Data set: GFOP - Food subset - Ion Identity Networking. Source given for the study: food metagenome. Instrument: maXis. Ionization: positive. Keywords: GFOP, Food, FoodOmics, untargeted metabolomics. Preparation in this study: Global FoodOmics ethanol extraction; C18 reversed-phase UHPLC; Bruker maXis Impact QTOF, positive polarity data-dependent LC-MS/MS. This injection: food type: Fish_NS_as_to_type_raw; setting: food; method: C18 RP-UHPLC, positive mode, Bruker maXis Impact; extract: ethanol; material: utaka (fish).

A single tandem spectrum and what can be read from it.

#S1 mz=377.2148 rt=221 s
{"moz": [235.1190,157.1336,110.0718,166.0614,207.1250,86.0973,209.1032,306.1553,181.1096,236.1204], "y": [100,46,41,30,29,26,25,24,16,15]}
Fragments with one fitting formula: 86.0973 C5H12N+. Often a marker: 86.0973 (leucine or isoleucine immonium); isomers are possible. No confident formula. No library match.
